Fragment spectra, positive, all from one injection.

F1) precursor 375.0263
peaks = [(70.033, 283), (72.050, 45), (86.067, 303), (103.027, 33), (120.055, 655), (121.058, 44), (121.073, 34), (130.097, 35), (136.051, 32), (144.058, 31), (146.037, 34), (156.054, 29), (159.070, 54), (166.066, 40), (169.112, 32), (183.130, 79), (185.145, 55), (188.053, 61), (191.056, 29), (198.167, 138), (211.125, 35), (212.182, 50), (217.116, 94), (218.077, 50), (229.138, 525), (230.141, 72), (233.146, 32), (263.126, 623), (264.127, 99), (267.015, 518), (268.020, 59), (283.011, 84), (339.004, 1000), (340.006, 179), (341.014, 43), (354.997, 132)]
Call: Neutral losses: 2 H2O to 339.004. By mass alone: 120.055 C6H6N3+. Eluted at 180 s.

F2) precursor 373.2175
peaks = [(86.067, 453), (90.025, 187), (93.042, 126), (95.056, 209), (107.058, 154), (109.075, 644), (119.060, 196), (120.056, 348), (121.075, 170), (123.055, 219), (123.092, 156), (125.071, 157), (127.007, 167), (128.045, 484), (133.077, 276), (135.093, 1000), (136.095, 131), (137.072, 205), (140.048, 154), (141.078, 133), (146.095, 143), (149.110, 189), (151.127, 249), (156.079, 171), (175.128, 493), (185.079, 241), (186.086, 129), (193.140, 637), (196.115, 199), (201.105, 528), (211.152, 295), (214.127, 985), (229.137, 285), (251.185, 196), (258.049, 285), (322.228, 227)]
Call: By mass alone: 125.071 C6H9N2O+, 123.092 C7H11N2+, 123.055 C6H7N2O+, 121.075 C7H9N2+, 119.060 C7H7N2+. Eluted at 186 s.

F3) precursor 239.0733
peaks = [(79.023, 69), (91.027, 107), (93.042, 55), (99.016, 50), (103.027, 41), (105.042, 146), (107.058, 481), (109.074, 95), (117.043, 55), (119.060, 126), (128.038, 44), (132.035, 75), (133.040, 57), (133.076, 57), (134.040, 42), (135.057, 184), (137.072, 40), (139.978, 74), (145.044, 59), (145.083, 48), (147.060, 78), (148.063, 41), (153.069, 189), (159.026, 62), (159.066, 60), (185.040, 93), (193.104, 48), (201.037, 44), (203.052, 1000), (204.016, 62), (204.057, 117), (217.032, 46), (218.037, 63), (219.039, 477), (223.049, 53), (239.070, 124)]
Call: Neutral losses: 2 H2O to 203.052. Eluted at 186 s.

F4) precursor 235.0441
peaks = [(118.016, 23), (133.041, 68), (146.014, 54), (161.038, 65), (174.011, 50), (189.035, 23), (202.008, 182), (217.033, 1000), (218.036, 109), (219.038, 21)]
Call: Neutral losses: H2O to 217.033. Formula candidates: C12H11O3S+ (38% of fragment height). Eluted at 187 s.

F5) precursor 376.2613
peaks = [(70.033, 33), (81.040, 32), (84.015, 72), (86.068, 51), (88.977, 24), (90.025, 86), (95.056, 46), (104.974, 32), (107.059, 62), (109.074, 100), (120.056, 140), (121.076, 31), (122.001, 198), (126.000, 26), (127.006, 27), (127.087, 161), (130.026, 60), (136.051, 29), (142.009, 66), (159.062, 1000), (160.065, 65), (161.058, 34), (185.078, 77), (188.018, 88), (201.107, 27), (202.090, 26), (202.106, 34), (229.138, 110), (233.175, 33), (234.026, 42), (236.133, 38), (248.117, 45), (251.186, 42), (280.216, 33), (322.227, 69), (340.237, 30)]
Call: By mass alone: 127.087 C6H11N2O+, 120.056 C6H6N3+. Eluted at 188 s.

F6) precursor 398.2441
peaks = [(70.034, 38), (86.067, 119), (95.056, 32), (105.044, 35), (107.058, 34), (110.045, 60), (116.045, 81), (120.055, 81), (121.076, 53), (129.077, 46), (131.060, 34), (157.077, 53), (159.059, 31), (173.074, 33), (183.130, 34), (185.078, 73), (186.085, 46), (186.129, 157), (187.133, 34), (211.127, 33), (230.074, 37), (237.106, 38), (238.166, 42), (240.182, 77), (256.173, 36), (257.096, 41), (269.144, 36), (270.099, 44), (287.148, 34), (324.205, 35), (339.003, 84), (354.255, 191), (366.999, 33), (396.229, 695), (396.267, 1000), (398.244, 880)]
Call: By mass alone: 121.076 C7H9N2+, 120.055 C6H6N3+. Eluted at 188 s.

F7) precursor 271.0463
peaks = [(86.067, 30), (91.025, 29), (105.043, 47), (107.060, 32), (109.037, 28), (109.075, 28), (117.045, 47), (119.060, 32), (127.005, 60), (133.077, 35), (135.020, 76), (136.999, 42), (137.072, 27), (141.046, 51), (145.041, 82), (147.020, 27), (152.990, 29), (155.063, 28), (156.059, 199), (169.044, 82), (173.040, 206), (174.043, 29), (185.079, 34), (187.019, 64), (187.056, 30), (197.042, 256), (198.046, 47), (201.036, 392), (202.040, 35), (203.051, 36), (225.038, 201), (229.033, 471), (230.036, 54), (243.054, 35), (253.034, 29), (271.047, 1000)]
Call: By mass alone: 119.060 C7H7N2+, 117.045 C7H5N2+, 107.060 C6H7N2+. Eluted at 192 s.

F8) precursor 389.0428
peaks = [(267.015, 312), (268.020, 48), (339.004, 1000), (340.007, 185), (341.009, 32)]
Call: Formula candidates: C15H12F3N2O5S+ (96% of fragment height). Eluted at 197 s.

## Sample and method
Source: Cortinarius cinnamomeus
Instrument: impact HD
Setting: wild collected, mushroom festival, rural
Material: mushroom fruiting body tissue
Extract: methanol
Dataset: Mount Pisgah Mushrooms 2019 Samples
